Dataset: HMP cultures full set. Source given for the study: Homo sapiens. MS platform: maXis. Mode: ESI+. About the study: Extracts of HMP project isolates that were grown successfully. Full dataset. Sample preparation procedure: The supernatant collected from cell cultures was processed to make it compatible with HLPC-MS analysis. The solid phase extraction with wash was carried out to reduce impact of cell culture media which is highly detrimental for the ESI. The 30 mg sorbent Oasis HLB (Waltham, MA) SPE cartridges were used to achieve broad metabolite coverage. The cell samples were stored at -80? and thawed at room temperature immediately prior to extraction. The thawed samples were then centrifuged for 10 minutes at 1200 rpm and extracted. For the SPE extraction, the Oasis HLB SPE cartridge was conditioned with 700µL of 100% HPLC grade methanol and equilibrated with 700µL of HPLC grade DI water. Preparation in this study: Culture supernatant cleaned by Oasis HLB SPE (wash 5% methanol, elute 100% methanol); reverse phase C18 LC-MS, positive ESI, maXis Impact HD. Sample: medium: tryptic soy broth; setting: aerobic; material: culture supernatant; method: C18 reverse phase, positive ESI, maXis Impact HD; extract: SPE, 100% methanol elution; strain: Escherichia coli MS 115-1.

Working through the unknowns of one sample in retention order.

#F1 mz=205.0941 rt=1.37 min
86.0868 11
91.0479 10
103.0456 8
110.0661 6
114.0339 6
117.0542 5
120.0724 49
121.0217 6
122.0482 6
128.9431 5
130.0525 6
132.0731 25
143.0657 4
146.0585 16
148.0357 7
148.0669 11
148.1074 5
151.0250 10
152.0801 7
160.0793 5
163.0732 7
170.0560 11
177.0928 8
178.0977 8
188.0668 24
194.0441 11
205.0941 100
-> Mass differences fit NH3 to 188.0668, H2O + NH3 to 170.0560.

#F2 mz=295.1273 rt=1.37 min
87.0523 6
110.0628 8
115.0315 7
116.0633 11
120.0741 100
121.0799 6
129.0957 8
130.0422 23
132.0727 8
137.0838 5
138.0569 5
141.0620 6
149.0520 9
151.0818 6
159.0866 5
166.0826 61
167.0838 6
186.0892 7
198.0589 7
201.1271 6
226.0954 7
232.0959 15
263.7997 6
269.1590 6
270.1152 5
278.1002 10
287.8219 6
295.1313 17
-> Mass differences fit NH3 to 278.1002. Fragments: 278.1002 C14H16NO5+, 232.0959 C13H14NO3+. Best ion formula, uncertain: C14H19N2O5+.

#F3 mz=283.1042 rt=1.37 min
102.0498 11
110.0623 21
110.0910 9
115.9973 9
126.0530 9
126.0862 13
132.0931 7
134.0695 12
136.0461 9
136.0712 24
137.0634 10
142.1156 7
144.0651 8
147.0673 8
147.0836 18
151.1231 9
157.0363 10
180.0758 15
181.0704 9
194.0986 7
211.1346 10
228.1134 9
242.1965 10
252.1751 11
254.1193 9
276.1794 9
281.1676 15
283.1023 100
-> Ion formula C14H16N2NaO3+; adduct and structure open. Another ion of the same compound would help confirm this. Some main peaks are unassigned, so the spectrum may be mixed.

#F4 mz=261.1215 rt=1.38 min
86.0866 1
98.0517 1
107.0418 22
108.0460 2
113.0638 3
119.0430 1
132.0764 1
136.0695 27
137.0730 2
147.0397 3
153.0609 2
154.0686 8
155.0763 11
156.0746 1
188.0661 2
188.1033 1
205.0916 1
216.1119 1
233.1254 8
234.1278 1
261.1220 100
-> Mass differences fit CO to 233.1254. Best ion formula, uncertain: C14H17N2O3+. A better scan would help confirm this.

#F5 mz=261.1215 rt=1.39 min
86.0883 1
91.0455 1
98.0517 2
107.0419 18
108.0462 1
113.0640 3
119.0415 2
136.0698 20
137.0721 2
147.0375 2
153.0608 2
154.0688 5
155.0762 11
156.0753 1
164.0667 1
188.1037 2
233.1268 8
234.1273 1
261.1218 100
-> Mass differences fit CO to 233.1268. Best ion formula, uncertain: C14H17N2O3+. A better scan would help confirm this.

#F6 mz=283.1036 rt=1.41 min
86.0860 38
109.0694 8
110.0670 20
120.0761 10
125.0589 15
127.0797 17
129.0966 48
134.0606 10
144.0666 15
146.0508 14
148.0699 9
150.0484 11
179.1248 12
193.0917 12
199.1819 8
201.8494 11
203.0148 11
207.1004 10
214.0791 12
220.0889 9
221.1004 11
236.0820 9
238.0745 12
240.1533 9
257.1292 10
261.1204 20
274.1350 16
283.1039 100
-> Ion formula C14H16N2NaO3+; adduct and structure open. Another ion of the same compound would help confirm this. Some main peaks are unassigned, so the spectrum may be mixed.

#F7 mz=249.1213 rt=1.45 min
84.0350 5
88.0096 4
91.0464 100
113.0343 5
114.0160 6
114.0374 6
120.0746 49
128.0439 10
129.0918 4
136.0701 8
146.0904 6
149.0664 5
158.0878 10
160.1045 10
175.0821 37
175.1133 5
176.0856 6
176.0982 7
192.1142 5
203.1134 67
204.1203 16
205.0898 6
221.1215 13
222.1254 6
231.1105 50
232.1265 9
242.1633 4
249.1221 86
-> Mass differences fit H2O to 231.1105. Best ion formula, uncertain: C11H18N2NaO3+.

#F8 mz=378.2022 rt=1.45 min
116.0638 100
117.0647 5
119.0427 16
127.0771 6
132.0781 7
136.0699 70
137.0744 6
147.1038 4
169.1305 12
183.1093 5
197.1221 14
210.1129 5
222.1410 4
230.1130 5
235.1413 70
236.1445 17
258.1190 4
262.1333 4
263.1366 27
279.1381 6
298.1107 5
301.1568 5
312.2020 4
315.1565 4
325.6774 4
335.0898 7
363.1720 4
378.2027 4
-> Ion formula C19H28N3O5+; adduct and structure open. A better scan would help confirm this. Some main peaks are unassigned, so the spectrum may be mixed.

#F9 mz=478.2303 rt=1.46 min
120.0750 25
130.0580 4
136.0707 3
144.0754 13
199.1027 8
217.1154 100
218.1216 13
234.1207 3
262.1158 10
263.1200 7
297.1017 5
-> Best ion formula, uncertain: C22H32N5O7+. A better scan would help confirm this. Estimated probability 0.80.

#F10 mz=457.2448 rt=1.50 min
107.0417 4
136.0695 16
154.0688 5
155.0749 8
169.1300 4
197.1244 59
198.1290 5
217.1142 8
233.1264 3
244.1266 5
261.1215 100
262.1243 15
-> Main product ions: 261.1215 C14H17N2O3+, 244.1266 C10H18N3O4+, 197.1244 C5H17N4O4+. Ion C24H33N4O5+, likely [M+H]+ of C24H32N4O5; structure open. Likely class: Carboxylic acids and derivatives. Estimated probability 0.87.
Candidates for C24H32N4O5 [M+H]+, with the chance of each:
Mabetailiamide, CC(C)C1NC(=O)C2CCCN2C(=O)C(Cc2ccc(O)cc2)NC(=O)C2CCCN2C1=O 54%
other 46%

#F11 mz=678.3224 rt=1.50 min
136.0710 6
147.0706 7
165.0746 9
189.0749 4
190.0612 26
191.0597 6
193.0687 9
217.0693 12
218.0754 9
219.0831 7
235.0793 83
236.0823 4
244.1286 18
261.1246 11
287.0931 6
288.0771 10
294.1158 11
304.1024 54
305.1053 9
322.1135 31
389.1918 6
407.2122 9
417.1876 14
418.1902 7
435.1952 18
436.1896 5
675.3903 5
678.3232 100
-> Best ion formula, uncertain: C29H44N9O10+. A better scan would help confirm this. Estimated probability 0.82.

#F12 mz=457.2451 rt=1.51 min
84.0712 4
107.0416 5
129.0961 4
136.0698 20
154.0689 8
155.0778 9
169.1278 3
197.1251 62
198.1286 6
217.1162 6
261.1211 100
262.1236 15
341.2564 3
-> Peaks explained: 261.1211 C14H17N2O3+, 197.1251 C5H17N4O4+. Ion C24H33N4O5+, likely [M+H]+ of C24H32N4O5; structure open. Likely class: Carboxylic acids and derivatives. Estimated probability 0.87.
Candidates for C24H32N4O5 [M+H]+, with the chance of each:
Mabetailiamide, CC(C)C1NC(=O)C2CCCN2C(=O)C(Cc2ccc(O)cc2)NC(=O)C2CCCN2C1=O 54%
other 46%

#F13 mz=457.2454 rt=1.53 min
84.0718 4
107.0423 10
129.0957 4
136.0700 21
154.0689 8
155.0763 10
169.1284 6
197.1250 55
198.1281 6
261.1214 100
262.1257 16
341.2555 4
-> Main product ions: 341.2555 C22H33N2O+, 261.1214 C14H17N2O3+, 197.1250 C5H17N4O4+. [M+H]+ of C24H32N4O5; a weak lead is Mabetailiamide, CC(C)C1NC(=O)C2CCCN2C(=O)C(Cc2ccc(O)cc2)NC(=O)C2CCCN2C1=O or something close to it. Likely class: Carboxylic acids and derivatives. Estimated probability 0.52.
Candidates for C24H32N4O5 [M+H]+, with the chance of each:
Mabetailiamide, CC(C)C1NC(=O)C2CCCN2C(=O)C(Cc2ccc(O)cc2)NC(=O)C2CCCN2C1=O 52%
other 48%

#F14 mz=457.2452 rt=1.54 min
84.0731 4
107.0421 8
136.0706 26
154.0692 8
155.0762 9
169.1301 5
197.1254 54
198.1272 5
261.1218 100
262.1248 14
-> Fragments: 261.1218 C14H17N2O3+, 197.1254 C5H17N4O4+, 136.0706 C3H10N3O3+. [M+H]+ of C24H32N4O5; a weak lead is Mabetailiamide, CC(C)C1NC(=O)C2CCCN2C(=O)C(Cc2ccc(O)cc2)NC(=O)C2CCCN2C1=O or something close to it. Likely class: Carboxylic acids and derivatives. Estimated probability 0.52.
Candidates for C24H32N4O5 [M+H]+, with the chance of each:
Mabetailiamide, CC(C)C1NC(=O)C2CCCN2C(=O)C(Cc2ccc(O)cc2)NC(=O)C2CCCN2C1=O 52%
other 48%

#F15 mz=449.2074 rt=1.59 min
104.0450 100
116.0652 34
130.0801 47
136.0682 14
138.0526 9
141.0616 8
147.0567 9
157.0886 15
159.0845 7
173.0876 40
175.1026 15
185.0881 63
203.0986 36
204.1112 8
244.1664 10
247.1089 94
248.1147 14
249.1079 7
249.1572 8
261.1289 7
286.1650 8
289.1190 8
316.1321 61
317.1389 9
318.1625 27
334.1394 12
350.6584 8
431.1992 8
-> Fragments: 318.1625 C17H24N3OS+, 316.1321 C13H22N3O4S+, 247.1089 C10H19N2O3S+. [M+H]+ of C18H32N4O7S; a weak lead is CSCCC(NC(=O)C(NC(=O)C(N)C(C)O)C(C)O)C(=O)N1CCCC1C(=O)O or something close to it. Likely class: Carboxylic acids and derivatives. Estimated probability 0.54.
Candidates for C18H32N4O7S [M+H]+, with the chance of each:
CSCCC(NC(=O)C(NC(=O)C(N)C(C)O)C(C)O)C(=O)N1CCCC1C(=O)O 54%
other 46%

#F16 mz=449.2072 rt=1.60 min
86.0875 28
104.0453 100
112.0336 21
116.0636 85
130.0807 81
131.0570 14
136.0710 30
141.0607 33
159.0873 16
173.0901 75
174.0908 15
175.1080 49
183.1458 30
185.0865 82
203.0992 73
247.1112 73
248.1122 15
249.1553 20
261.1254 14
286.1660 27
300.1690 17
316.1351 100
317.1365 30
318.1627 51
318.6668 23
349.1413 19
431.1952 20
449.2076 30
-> Mass differences fit H2O to 431.1952. Best ion formula, uncertain: C18H33N4O7S+. A better scan would help confirm this. Estimated probability 0.71.
Candidates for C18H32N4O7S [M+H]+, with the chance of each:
CSCCC(NC(=O)C(NC(=O)C(N)C(C)O)C(C)O)C(=O)N1CCCC1C(=O)O 28%
other 72%

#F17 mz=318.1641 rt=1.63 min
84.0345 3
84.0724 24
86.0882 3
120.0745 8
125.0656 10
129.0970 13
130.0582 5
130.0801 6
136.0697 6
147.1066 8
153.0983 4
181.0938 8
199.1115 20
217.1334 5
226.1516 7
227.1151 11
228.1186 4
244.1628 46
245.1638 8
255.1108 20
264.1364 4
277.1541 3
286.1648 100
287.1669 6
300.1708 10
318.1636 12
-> Mass differences fit C2H2O3 to 244.1628. Best ion formula, uncertain: C13H24N3O6+. A better scan would help confirm this. Some main peaks are unassigned, so the spectrum may be mixed.

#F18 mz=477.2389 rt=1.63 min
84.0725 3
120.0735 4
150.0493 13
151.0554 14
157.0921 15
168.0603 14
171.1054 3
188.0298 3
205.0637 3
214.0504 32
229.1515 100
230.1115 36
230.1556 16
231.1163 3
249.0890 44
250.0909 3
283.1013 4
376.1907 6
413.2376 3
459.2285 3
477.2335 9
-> Assigned ions: 214.0504 C12H8NO3+, 168.0603 C3H10N3O5+. Ion C20H37N4O7S+, likely [M+H]+ of C20H36N4O7S; structure open. Likely class: Polypeptides. Estimated probability 0.87.
Candidates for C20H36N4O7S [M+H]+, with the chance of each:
CCC(C)C(NC(=O)C1CCCN1C(=O)C(CCS(C)=O)NC(=O)C(N)C(C)O)C(=O)O (in silico) 8%
CC(C)CC(NC(=O)C1CCCN1C(=O)C(CCS(C)=O)NC(=O)C(N)C(C)O)C(=O)O (in silico) 3%
other 89%

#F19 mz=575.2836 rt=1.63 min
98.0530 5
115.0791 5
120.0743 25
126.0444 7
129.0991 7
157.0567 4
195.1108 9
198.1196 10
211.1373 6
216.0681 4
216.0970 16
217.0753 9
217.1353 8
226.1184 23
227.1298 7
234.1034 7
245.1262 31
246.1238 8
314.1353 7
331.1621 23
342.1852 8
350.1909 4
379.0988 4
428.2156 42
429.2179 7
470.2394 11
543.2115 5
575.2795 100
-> Fragments: 470.2394 C24H32N5O5+, 226.1184 C10H16N3O3+, 217.0753 C15H9N2+, 216.0970 C8H14N3O4+. [M+H]+ of C27H38N6O8; probably NC(=O)CCC(NC(=O)C1CCCN1C(=O)C1CCCN1C(=O)C(N)Cc1ccccc1)C(=O)NC(CO)C(=O)O or a near isomer. Estimated probability 0.71.
Candidates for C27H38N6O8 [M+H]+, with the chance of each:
NC(=O)CCC(NC(=O)C1CCCN1C(=O)C1CCCN1C(=O)C(N)Cc1ccccc1)C(=O)NC(CO)C(=O)O 71%
other 29%
